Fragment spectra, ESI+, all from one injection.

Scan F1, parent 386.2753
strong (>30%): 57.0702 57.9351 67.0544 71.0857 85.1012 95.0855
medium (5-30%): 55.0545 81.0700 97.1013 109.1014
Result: Low-mass fragments fit 109.1014 C8H13+, 97.1013 C7H13+, 95.0855 C7H11+, 85.1012 C6H13+, 81.0700 C6H9+, 71.0857 C5H11+, 67.0544 C5H7+, 57.0702 C4H9+, 55.0545 C4H7+. Retention 772 s.

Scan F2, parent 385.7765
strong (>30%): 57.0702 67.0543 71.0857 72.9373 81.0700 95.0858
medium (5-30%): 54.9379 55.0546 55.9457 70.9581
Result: Low-mass fragments fit 95.0858 C7H11+, 81.0700 C6H9+, 71.0857 C5H11+, 67.0543 C5H7+, 57.0702 C4H9+, 55.0546 C4H7+. Retention 773 s.

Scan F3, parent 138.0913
strong (>30%): 56.9651 109.0523 [C6H7NO+•] 110.0603 [C6H8NO+ (loss of C2H4)]
medium (5-30%): 55.0545 [C4H7+ (loss of C4H5NO)] 57.9351 65.0388 [C5H5+ (loss of C3H7NO)] 80.0494 [C5H6N+ (loss of C3H6O)] 81.0699 [C6H9+ (loss of C2H3NO)] 92.0494 [C6H6N+ (loss of C2H6O)] 138.0913 [C8H12NO+ precursor]
Result: The ion is C8H12NO+. (p = 0.98). Retention 776 s.

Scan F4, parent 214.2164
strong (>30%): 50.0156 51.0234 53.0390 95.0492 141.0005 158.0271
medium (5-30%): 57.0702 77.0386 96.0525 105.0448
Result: Best ion formula, uncertain: C13H28NO+. Retention 776 s.

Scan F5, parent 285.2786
strong (>30%): 55.0545 [C4H7+] 57.0702 [C4H9+] 71.0856 [C5H11+] 285.2773 [C18H37O2+ precursor]
medium (5-30%): 69.0699 [C5H9+] 83.0856 [C6H11+] 85.1012 [C6H13+] 89.0597 91.9217 103.0754 [C5H11O2+]
Result: [M+H]+ of C18H36O2; a weak lead is stearic acid, CCCCCCCCCCCCCCCCCC(=O)O or something close to it. (p = 0.51). Retention 778 s.
Chance of each structure for C18H36O2 [M+H]+: stearic acid, CCCCCCCCCCCCCCCCCC(=O)O 0.51; ethyl hexadecanoate, CCCCCCCCCCCCCCCC(=O)OCC 0.06; other 0.43

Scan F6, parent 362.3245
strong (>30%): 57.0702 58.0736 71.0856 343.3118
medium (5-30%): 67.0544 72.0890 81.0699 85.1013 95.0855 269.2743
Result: Low-mass fragments fit 95.0855 C7H11+, 85.1013 C6H13+, 81.0699 C6H9+, 71.0856 C5H11+, 67.0544 C5H7+, 57.0702 C4H9+. Retention 779 s.

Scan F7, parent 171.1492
strong (>30%): 55.0546 [C4H7+] 56.9651 72.0446 [C3H6NO+ (loss of C6H13N)] 89.0710 [C3H9N2O+ (loss of C6H10)] 171.1488 [C9H19N2O+ precursor]
medium (5-30%): 53.0026 [C3HO+] 67.0543 [C5H7+] 69.0701 [C5H9+] 83.0856 [C6H11+ (loss of C3H8N2O)] 149.0121
Result: Best ion formula, uncertain: C9H19N2O+. (p = 0.67). Retention 780 s.
Chance of each structure for C9H18N2O [M+H]+: 3-Cyclohexyl-1,1-dimethylurea, CN(C)C(=O)NC1CCCCC1 0.44; other 0.56

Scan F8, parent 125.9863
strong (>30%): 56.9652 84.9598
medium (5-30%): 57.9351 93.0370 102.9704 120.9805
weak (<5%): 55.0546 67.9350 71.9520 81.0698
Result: Reads as inorganic or metal-containing ion. (p = 0.80). Retention 780 s.

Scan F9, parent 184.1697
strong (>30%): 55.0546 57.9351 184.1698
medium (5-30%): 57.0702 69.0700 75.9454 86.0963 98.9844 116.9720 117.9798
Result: Best ion formula, uncertain: C11H22NO+. Retention 781 s.

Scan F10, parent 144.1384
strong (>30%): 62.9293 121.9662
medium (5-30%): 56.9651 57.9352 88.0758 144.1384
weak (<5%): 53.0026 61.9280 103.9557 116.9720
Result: The ion is C8H18NO+. This scan alone may not settle the call. Some main peaks are unassigned, so the spectrum may be mixed. Retention 782 s.

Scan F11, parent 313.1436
strong (>30%): 91.0543 [C7H7+]
medium (5-30%): 65.0388 [C5H5+] 149.0235 [C8H5O3+]
weak (<5%): 57.0702 71.0859 91.9207 91.9255 92.0577 230.8652
Result: [M+H]+ of C19H20O4; probably Benzyl butyl phthalate, CCCCOC(=O)c1ccccc1C(=O)OCc1ccccc1 or a near isomer. (p = 0.83). Retention 782 s.
Chance of each structure for C19H20O4 [M+H]+: Benzyl butyl phthalate, CCCCOC(=O)c1ccccc1C(=O)OCc1ccccc1 0.83; other 0.17

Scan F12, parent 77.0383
strong (>30%): 50.0156 [C4H2+•] 51.0234 [C4H3+ (loss of C2H2)]
medium (5-30%): 53.0390 77.0385 [C6H5+ precursor]
weak (<5%): 55.4353 55.9123 56.2196 59.8058
Result: Best ion formula, uncertain: C6H5+. (p = 0.67). Retention 783 s.

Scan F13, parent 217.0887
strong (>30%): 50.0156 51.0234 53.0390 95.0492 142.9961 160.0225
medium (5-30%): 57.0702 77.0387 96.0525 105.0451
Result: Low-mass fragments fit 95.0492 C6H7O+, 57.0702 C4H9+, 53.0390 C4H5+, 51.0234 C4H3+. Formula candidates: C10H17O3S+, score 0.13. Retention 783 s.

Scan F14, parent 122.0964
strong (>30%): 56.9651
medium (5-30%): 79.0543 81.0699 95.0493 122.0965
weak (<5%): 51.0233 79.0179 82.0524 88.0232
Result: Best ion formula, uncertain: C8H12N+. This spectrum alone may not be enough to confirm it. Some main peaks are unassigned, so the spectrum may be mixed. Retention 784 s.

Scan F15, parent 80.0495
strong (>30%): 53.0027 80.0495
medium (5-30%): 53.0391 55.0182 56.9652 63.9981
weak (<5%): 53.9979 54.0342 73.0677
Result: Best ion formula, uncertain: C5H6N+. This spectrum alone may not be enough to confirm it. Some main peaks are unassigned, so the spectrum may be mixed. Retention 784 s.

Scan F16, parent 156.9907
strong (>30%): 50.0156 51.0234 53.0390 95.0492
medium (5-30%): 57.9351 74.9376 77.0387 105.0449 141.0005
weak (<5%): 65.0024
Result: No annotation. Retention 785 s.

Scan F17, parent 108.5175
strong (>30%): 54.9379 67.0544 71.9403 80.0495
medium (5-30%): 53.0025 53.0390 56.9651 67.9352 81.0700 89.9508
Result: Reads as inorganic or metal-containing ion. (p = 0.80). Retention 785 s.

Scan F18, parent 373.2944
strong (>30%): 55.0546 [C4H7+] 71.0857 [C5H11+] 355.2845 [C21H39O4+ (loss of H2O)]
medium (5-30%): 69.0700 [C5H9+] 81.0700 [C6H9+] 83.0856 [C6H11+] 95.0856 [C7H11+] 97.1013 [C7H13+] 299.2583 [C18H35O3+ (loss of C3H6O2)] 356.2878
Result: Tentatively the lipid MG 18:1;O (C21H40O5, [M+H]+). (p = 0.73). Retention 787 s.

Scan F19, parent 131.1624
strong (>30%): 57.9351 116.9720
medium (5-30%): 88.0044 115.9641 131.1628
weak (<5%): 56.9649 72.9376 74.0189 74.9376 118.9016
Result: Reads as inorganic or metal-containing ion. (p = 0.80). Retention 787 s.

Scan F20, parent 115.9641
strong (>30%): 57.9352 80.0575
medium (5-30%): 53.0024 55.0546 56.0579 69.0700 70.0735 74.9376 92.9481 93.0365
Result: Probably not a sample metabolite as such: nickel adduct ion, NiC2H4NO+. (p = 0.51). Retention 788 s.

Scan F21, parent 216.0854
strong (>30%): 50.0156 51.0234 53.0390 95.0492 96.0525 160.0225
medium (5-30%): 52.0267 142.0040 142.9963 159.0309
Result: Losses from the precursor: C4H8 to 160.0225. Low-mass fragments fit 95.0492 C6H7O+, 53.0390 C4H5+, 51.0234 C4H3+. Retention 788 s.

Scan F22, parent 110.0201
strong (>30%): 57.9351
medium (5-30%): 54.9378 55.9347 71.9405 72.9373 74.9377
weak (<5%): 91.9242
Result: Reads as inorganic or metal-containing ion. (p = 0.80). Retention 788 s.

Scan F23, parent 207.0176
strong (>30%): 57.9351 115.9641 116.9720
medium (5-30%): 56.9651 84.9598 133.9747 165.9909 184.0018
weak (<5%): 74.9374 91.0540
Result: Reads as inorganic or metal-containing ion. (p = 0.80). Retention 789 s.

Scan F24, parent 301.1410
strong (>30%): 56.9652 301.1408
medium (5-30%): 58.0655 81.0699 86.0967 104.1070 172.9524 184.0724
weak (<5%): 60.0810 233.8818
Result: Low-mass fragments fit 104.1070 C5H14NO+, 86.0967 C5H12N+, 81.0699 C6H9+, 60.0810 C3H10N+, 58.0655 C3H8N+. Possible markers: 104.1070 (choline). Retention 789 s.

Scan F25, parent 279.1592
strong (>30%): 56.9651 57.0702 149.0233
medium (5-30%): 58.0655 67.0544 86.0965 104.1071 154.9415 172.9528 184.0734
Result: Low-mass fragments fit 104.1071 C5H14NO+, 86.0965 C5H12N+, 67.0544 C5H7+, 58.0655 C3H8N+, 57.0702 C4H9+. Possible markers: 104.1071 (choline). Retention 789 s.

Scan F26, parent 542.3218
strong (>30%): 104.1070 [C5H14NO+] 542.3225 [C26H50NNaO7P+ precursor]
medium (5-30%): 60.0811 [C3H10N+] 67.0543 [C5H7+] 71.0731 86.0965 [C5H12N+] 146.9819 [C2H5NaO4P+] 483.2483 [C23H41NaO7P+ (loss of C3H9N)]
weak (<5%): 55.0546 [C4H7+] 56.0498 [C3H6N+]
Result: C26H50NNaO7P+; most likely C26H50NO7P as [M+Na]+. No structure assigned. (p = 0.97). Retention 790 s.

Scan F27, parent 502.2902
strong (>30%): 459.2482 [C21H41NaO7P+ (loss of C2H5N)] 502.2913 [C23H46NNaO7P+ precursor]
medium (5-30%): 55.0546 [C4H7+] 120.9665 195.0025 [C3H9NaO6P+] 264.2689 [C18H34N+] 339.2890 [C21H39O3+] 441.2404 460.2537
weak (<5%): 82.0652 [C5H8N+]
Result: C23H46NNaO7P+; most likely C23H46NO7P as [M+Na]+. No structure assigned. (p = 0.98). Retention 791 s.

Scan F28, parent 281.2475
strong (>30%): 55.0546 [C4H7+] 56.9651 57.0702 [C4H9+] 69.0700 [C5H9+] 172.9525
medium (5-30%): 67.0545 [C5H7+] 81.0699 [C6H9+] 83.0855 [C6H11+] 95.0857 [C7H11+] 154.9419
Result: The ion is C18H33O2+. This ion alone may not settle the call. (p = 0.94). Retention 792 s.

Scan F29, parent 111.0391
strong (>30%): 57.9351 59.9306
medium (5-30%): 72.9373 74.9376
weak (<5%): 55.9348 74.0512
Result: Reads as inorganic or metal-containing ion. (p = 0.80). Retention 792 s.

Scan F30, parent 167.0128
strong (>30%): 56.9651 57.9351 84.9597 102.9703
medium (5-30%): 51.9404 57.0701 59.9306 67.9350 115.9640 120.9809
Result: Reads as inorganic or metal-containing ion. (p = 0.80). Retention 793 s.

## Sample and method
Source: Homo sapiens
MS platform: Q Exactive
Material: plasma
Clinical group: first episode psychosis
Project: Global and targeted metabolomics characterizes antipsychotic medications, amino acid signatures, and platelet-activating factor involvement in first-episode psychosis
